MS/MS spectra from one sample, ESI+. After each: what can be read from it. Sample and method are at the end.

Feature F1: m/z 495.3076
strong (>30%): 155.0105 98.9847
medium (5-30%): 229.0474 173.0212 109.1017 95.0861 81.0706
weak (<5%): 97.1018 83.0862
Ion C24H48O8P+, likely [M+H]+ of C24H47O8P; structure open. Likely class: Glycerophospholipids. RT 9.8 min.
Peaks:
- 81.0706 C6H9+
- 95.0861 C7H11+
- 97.1018 C7H13+
- 98.9847 H4O4P+
- 109.1017 C8H13+
- 155.0105 C3H8O5P+
- 173.0212 C3H10O6P+
- 229.0474 C6H14O7P+

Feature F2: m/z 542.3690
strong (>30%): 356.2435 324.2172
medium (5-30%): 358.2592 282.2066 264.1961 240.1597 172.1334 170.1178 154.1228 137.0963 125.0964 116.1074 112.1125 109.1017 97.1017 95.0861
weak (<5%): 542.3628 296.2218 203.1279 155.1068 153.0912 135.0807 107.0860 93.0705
Ranked ion formulas (unconfirmed): C29H52NO8+ (score 0.81, explains 100%). Under C29H52NO8+: main product ions: 358.2592 C19H36NO5+, 356.2435 C19H34NO5+, 324.2172 C18H30NO4+, 296.2218 C17H30NO3+, 282.2066 C16H28NO3+, 264.1961 C16H26NO2+, 240.1597 C13H22NO3+, 203.1279 C10H19O4+, 172.1334 C9H18NO2+, 170.1178 C9H16NO2+, 155.1068 C9H15O2+, 154.1228 C9H16NO+, 137.0963 C9H13O+, 125.0964 C8H13O+, 116.1074 C6H14NO+, 112.1125 C7H14N+, 109.1017 C8H13+, 107.0860 C8H11+, 97.1017 C7H13+, 95.0861 C7H11+. RT 9.7 min.

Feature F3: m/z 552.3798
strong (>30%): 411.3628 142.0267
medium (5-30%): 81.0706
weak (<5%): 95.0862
Losses from the precursor: C2H8NO4P to 411.3628. Fragments with one fitting formula: 81.0706 C6H9+. Ranked ion formulas (unconfirmed): C33H50N3O4+ (score 0.28, explains 100%). RT 9.8 min.

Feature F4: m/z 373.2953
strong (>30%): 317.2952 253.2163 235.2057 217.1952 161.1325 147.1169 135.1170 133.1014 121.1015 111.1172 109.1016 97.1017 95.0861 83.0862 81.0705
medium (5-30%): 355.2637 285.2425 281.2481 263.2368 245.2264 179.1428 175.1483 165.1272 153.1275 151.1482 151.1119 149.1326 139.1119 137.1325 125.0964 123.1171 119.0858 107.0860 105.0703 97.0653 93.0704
Tentative composition C21H41O5+. RT 9.7 min.
Peaks:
- 81.0705 C6H9+
- 83.0862 C6H11+
- 93.0704 C7H9+
- 95.0861 C7H11+
- 97.0653 C6H9O+
- 97.1017 C7H13+
- 105.0703 C8H9+
- 107.0860 C8H11+
- 109.1016 C8H13+
- 111.1172 C8H15+
- 119.0858 C9H11+
- 121.1015 C9H13+
- 123.1171 C9H15+
- 125.0964 C8H13O+
- 133.1014 C10H13+
- 135.1170 C10H15+
- 137.1325 C10H17+
- 139.1119 C9H15O+
- 147.1169 C11H15+
- 149.1326 C11H17+
- 151.1119 C10H15O+
- 151.1482 C11H19+
- 153.1275 C10H17O+
- 161.1325 C12H17+
- 165.1272 C11H17O+
- 175.1483 C13H19+
- 179.1428 C12H19O+
- 245.2264 C18H29+
- 253.2163 C16H29O2+
- 263.2368 C18H31O+
- 281.2481 C18H33O2+ (C3H8O3 lost)
- 285.2425 C17H33O3+ (C4H8O2 lost)

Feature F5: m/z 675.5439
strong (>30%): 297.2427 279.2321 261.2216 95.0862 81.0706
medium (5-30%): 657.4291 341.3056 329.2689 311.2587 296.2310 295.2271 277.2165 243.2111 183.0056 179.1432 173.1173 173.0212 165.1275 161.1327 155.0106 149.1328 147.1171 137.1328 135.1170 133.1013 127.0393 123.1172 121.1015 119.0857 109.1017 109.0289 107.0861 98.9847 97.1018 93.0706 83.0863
Fragments with one fitting formula: 161.1327 C12H17+, 149.1328 C11H17+, 147.1171 C11H15+, 137.1328 C10H17+, 135.1170 C10H15+, 133.1013 C10H13+, 127.0393 C6H7O3+, 123.1172 C9H15+, 121.1015 C9H13+, 119.0857 C9H11+, 109.1017 C8H13+, 109.0289 C6H5O2+, 107.0861 C8H11+, 97.1018 C7H13+, 95.0862 C7H11+, 93.0706 C7H9+, 83.0863 C6H11+, 81.0706 C6H9+. RT 9.8 min.

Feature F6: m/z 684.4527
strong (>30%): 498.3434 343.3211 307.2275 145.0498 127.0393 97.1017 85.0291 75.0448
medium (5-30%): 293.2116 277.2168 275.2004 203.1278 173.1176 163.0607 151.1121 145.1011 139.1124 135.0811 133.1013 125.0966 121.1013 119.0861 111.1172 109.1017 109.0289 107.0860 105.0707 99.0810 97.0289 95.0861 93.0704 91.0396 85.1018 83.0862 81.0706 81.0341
Tentative composition C33H66NO13+. RT 9.8 min.
Peaks:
- 75.0448 C3H7O2+
- 81.0341 C5H5O+
- 81.0706 C6H9+
- 83.0862 C6H11+
- 85.0291 C4H5O2+
- 85.1018 C6H13+
- 91.0396 C3H7O3+
- 93.0704 C7H9+
- 95.0861 C7H11+
- 97.0289 C5H5O2+
- 97.1017 C7H13+
- 99.0810 C6H11O+
- 105.0707 C8H9+
- 107.0860 C8H11+
- 109.0289 C6H5O2+
- 109.1017 C8H13+
- 111.1172 C8H15+
- 119.0861 C9H11+
- 121.1013 C9H13+
- 125.0966 C8H13O+
- 127.0393 C6H7O3+
- 133.1013 C10H13+
- 135.0811 C9H11O+
- 139.1124 C9H15O+
- 145.0498 C6H9O4+
- 145.1011 C11H13+
- 151.1121 C10H15O+
- 163.0607 C6H11O5+
- 173.1176 C9H17O3+
- 203.1278 C10H19O4+
- 275.2004 C18H27O2+
- 277.2168 C18H29O2+
- 293.2116 C18H29O3+
- 307.2275 C19H31O3+
- 343.3211 C21H43O3+

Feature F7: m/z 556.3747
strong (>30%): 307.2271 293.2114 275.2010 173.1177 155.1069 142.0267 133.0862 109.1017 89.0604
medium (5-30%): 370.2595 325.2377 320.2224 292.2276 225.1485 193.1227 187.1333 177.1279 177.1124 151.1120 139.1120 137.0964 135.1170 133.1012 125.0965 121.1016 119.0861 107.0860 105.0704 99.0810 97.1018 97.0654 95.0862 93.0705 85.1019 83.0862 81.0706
Fragments with one fitting formula: 173.1177 C9H17O3+, 139.1120 C9H15O+, 137.0964 C9H13O+, 135.1170 C10H15+, 133.1012 C10H13+, 133.0862 C6H13O3+, 125.0965 C8H13O+, 121.1016 C9H13+, 119.0861 C9H11+, 109.1017 C8H13+, 107.0860 C8H11+, 105.0704 C8H9+, 99.0810 C6H11O+, 97.1018 C7H13+, 97.0654 C6H9O+, 95.0862 C7H11+, 93.0705 C7H9+, 89.0604 C4H9O2+, 85.1019 C6H13+, 83.0862 C6H11+, 81.0706 C6H9+. Often a marker: 133.0862 (polyethylene glycol unit), 89.0604 (polyethylene glycol unit); isomers are possible. RT 9.8 min.

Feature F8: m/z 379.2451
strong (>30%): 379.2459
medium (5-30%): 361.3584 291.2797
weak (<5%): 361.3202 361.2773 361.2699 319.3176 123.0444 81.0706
The ion is C20H36NaO5+. Another ion of the same compound would help confirm this. RT 9.8 min.

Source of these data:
Organism: Mus musculus
Acquired on: Q Exactive
Study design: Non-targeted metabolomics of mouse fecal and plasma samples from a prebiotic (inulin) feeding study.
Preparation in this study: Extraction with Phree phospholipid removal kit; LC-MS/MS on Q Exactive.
Sample: extract: Phree phospholipid removal kit; material: feces; treatment: inulin prebiotic
Data set: Plasma and Fecal Samples
Accession: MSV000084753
